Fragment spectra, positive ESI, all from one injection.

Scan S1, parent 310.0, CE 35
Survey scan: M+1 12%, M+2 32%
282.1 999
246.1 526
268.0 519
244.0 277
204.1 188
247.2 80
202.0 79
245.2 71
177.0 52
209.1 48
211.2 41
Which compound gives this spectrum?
Reads as inorganic or metal-containing ion. A better scan would help confirm this. Estimated probability 0.78. Retention 10 s.

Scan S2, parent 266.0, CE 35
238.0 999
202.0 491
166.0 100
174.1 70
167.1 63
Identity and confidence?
Reads as inorganic or metal-containing ion. A better scan would help confirm this. Estimated probability 0.78. Retention 3 s.

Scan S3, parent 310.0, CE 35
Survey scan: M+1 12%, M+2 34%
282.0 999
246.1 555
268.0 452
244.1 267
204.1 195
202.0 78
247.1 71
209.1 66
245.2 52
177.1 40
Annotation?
Reads as inorganic or metal-containing ion. A better scan would help confirm this. Estimated probability 0.78. Retention 12 s.

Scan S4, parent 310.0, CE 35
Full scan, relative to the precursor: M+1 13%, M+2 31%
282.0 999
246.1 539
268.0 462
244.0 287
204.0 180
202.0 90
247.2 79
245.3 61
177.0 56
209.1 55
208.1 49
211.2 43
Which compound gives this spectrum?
Reads as inorganic or metal-containing ion. A better scan would help confirm this. Estimated probability 0.78. Retention 9 s.

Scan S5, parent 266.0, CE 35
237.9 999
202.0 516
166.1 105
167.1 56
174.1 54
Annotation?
Reads as inorganic or metal-containing ion. A better scan would help confirm this. Estimated probability 0.78. Retention 5 s.

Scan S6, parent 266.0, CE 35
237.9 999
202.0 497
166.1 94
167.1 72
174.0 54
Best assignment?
Reads as inorganic or metal-containing ion. A better scan would help confirm this. Estimated probability 0.78. Retention 1 s.

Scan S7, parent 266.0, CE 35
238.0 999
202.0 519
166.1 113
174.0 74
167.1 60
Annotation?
Reads as inorganic or metal-containing ion. A better scan would help confirm this. Estimated probability 0.78. Retention 6 s.

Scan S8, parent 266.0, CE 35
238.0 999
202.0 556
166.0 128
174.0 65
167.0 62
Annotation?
Reads as inorganic or metal-containing ion. A better scan would help confirm this. Estimated probability 0.78. Retention 9 s.

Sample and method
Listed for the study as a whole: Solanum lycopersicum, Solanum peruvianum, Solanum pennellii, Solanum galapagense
Mass spectrometer: LTQ-FT (Thermo Fisher Scientific)
This injection: cultivar: LA1589; organism: Solanum pimpinellifolium; tissue: fruit
Dataset: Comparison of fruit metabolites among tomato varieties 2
